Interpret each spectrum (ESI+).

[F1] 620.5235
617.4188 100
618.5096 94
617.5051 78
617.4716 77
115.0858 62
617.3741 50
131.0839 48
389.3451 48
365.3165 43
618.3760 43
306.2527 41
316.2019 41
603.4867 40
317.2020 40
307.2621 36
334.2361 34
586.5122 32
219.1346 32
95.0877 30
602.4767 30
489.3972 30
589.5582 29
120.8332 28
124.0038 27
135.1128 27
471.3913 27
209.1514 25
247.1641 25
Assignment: Fragments with one fitting formula: 115.0858 C5H11N2O+. Observed at 12.6 min.

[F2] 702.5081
184.0730 100 C5H15NO4P+
699.5147 41
561.4868 37 C36H65O4+ loss of C2H8NO4P
700.5225 19
562.4890 18
264.2707 11
101.0685 11
313.2850 9
124.9997 6 C2H6O4P+
119.0855 5 C9H11+
379.2316 5
185.0689 4
561.4249 4 C31H62O6P+ loss of C7H11NO2
700.4463 4
661.4169 4
265.2672 4
669.4130 4
247.2375 4
699.4284 4
306.2860 3
163.1504 3
654.4413 3
287.1774 3
559.4604 3
309.2823 3
371.1011 3
683.4931 3
95.0541 3
Assignment: Tentative composition C38H73NO8P+. Likely class: Glycerophospholipids. Observed at 12.7 min.

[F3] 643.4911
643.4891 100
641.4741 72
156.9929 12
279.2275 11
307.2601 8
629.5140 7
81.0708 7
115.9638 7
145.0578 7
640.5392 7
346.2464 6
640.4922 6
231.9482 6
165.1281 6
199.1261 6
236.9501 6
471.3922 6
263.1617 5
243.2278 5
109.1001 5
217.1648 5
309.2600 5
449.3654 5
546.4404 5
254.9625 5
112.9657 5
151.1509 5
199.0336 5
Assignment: Fragments with one fitting formula: 165.1281 C11H17O+, 81.0708 C6H9+. Observed at 12.8 min.

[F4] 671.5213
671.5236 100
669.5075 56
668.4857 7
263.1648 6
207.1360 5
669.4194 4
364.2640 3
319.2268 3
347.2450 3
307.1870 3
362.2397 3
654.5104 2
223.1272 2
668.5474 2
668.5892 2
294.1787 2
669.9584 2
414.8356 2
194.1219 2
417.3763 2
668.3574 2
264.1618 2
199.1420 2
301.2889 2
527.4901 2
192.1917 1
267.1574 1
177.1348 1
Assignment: Tentative composition C42H71O6+. A better scan would help confirm this. Observed at 12.8 min.

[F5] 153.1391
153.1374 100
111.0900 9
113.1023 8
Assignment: Tentative composition C9H17N2+. A better scan would help confirm this. Observed at 13.0 min.

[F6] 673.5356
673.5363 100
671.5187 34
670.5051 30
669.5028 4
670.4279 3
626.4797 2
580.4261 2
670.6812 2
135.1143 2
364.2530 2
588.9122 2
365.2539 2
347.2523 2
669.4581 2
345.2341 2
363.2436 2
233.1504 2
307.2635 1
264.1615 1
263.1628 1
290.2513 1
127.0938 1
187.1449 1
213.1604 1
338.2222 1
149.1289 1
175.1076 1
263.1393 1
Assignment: Tentative composition C42H73O6+. A better scan would help confirm this. Observed at 13.5 min.

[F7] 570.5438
570.5470 100 C35H72NO4+ precursor
552.5361 44 C35H70NO3+ loss of H2O
284.2943 22 C18H38NO+
553.5356 16
266.2805 13
534.5255 9 C35H68NO2+ loss of 2 H2O
267.2893 4
254.2845 4 C17H36N+
268.2671 3
302.3042 3 C18H40NO2+
535.5231 3
298.3077 3 C19H40NO+
567.4875 2
554.5499 2
567.5736 2
536.5261 2
285.2893 2
328.2786 2
310.2700 1
516.5133 1
554.4678 1
135.0824 1
286.2722 1
280.3032 1
522.5240 1
267.2552 1
437.4214 1
241.2696 1
Assignment: A weak lead: Cer 35:0;O3, C35H71NO4, [M+H]+. Observed at 13.5 min.

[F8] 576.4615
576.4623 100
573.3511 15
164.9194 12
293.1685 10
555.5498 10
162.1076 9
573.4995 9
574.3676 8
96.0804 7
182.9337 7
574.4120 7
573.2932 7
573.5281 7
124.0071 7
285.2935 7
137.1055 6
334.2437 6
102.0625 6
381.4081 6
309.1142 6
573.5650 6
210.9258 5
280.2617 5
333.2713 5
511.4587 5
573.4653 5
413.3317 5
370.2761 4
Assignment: Tentative composition C33H63NNaO5+. Another ion of the same compound would help confirm this. Observed at 13.5 min.

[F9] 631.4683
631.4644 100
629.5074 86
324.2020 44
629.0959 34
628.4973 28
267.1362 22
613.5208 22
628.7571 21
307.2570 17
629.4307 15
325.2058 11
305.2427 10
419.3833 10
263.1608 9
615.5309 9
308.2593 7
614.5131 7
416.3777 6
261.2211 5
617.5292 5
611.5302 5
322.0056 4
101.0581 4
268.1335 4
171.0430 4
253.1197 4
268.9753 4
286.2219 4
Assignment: Tentative composition C40H64NaO4+. Another ion of the same compound would help confirm this. Observed at 13.7 min.

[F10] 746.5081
746.5123 100 C41H74NNaO7P+ precursor
703.4699 41 C39H69NaO7P+ loss of C2H5N
164.0097 21
704.4787 20 C39H70NaO7P+•
602.5220 15
743.5782 9
583.5075 9
120.9638 8
385.2771 7
109.1011 7 C8H13+
605.4965 7
279.2691 6 C19H35O+
361.2913 6
709.3771 6
145.9953 6
463.2071 6 C22H35NNaO6P+•
165.0090 5
742.5692 5
744.5965 5
605.4464 5
631.4709 5
177.9950 4
157.1318 4
484.4397 4
81.0718 4
609.5142 4
204.1813 4
280.2806 4
Assignment: Probably PE O-36:5, C41H74NO7P, as [M+Na]+. Observed at 13.8 min.

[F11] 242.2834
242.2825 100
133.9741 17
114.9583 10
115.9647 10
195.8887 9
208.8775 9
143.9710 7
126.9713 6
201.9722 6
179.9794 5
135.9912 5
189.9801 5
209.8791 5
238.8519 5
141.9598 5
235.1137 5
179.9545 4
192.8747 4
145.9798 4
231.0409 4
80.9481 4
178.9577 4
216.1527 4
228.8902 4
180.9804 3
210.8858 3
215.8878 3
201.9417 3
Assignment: Tentative composition C16H36N+. Observed at 14.7 min.

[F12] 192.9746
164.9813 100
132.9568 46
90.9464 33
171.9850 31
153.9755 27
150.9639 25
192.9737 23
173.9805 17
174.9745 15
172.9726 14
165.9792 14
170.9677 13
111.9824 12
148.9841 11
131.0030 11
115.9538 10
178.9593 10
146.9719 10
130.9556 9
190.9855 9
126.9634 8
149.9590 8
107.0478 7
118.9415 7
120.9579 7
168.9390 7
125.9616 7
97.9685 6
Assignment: Mass differences fit C2H2O to 150.9639, CO2 to 148.9841. Observed at 15.0 min.

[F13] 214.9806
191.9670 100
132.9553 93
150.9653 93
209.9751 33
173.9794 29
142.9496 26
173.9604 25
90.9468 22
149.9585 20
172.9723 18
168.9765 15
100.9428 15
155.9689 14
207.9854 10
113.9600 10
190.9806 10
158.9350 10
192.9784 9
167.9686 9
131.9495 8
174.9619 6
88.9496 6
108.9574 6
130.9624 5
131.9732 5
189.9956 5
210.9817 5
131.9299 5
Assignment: Likely inorganic or metal-containing ion. Observed at 15.0 min.

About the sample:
Organism: Mus musculus
Instrument: maXis
Preparation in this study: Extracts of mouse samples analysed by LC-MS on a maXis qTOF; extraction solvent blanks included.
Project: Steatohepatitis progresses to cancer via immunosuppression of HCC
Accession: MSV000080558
